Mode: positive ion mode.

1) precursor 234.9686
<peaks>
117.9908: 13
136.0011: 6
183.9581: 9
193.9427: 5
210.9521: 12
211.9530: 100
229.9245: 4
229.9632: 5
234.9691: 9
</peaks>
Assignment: Reads as inorganic or metal-containing ion. Estimated probability 0.80. Retention time: 0.6 min.

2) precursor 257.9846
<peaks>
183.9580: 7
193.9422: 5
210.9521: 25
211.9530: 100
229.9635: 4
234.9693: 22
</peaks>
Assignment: Reads as inorganic or metal-containing ion. Estimated probability 0.80. Retention time: 0.6 min.

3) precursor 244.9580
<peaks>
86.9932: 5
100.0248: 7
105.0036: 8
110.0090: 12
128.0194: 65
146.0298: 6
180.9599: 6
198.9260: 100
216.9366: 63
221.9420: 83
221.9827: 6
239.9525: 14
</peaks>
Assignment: Reads as inorganic or metal-containing ion. Estimated probability 0.80. Retention time: 0.6 min.

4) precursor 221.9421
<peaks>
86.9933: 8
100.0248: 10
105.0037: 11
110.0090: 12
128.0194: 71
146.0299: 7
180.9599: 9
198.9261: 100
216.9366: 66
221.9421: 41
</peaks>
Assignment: Reads as metal adduct ion. Estimated probability 0.58. Retention time: 0.6 min.

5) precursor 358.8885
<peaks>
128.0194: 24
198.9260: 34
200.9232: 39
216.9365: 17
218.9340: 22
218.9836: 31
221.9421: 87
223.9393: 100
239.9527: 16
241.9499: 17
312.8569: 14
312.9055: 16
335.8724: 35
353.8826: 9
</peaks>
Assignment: Reads as inorganic or metal-containing ion. Estimated probability 0.80. Retention time: 0.6 min.

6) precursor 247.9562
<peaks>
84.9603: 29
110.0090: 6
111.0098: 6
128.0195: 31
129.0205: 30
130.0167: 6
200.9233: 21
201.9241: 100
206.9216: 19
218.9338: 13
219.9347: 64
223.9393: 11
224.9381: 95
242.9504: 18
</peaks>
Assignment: Reads as inorganic or metal-containing ion. Estimated probability 0.80. Retention time: 0.6 min.

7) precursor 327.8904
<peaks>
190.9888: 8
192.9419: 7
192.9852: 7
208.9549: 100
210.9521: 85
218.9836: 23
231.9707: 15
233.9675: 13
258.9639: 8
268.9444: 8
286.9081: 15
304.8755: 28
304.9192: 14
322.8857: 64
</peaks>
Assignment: Reads as inorganic or metal-containing ion. Estimated probability 0.80. Retention time: 0.6 min.

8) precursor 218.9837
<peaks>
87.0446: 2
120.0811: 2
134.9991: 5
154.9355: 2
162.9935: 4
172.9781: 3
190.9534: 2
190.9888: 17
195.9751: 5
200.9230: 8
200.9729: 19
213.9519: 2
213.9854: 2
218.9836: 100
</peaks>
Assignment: Reads as inorganic or metal-containing ion. Estimated probability 0.80. Retention time: 0.6 min.

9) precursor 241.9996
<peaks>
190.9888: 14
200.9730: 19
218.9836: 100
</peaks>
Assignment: Reads as inorganic or metal-containing ion. Estimated probability 0.80. Retention time: 0.6 min.

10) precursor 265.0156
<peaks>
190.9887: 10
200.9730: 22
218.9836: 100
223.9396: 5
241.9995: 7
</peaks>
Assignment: Reads as metal adduct ion. Estimated probability 0.66. Retention time: 0.6 min.

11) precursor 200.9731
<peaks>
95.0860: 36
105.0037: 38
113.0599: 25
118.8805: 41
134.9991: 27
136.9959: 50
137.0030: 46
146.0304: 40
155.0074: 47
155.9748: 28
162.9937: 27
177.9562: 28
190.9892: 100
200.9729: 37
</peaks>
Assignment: Reads as calcium adduct ion (CaC8H3NO3+). This scan alone may not settle the call. Estimated probability 0.91. Retention time: 0.7 min.

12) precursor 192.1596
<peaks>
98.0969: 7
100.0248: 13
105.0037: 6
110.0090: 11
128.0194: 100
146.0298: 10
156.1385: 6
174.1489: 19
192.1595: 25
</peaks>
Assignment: The ion is C9H22NO3+. Much of the strong signal is not assigned to this ion. Retention time: 0.7 min.

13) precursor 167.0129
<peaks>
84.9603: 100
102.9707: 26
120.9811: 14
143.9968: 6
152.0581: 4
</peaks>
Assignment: Reads as inorganic or metal-containing ion. Estimated probability 0.80. Retention time: 0.7 min.

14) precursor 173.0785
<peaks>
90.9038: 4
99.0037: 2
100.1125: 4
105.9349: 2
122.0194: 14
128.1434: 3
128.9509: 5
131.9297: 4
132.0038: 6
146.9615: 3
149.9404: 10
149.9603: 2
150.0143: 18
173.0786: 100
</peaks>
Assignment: Ion formula probably C6H14NaO4+. Another ion of the same compound would help confirm this. Retention time: 0.9 min.

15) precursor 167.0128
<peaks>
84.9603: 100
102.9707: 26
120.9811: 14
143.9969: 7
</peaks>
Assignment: Reads as inorganic or metal-containing ion. Estimated probability 0.80. Retention time: 1.3 min.

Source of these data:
Source given for the study: environmental samples
MS platform: Q Exactive
Preparation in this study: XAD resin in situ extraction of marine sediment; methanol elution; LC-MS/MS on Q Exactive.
Sample: material: marine sediment; extract: XAD resin in situ extraction
Project: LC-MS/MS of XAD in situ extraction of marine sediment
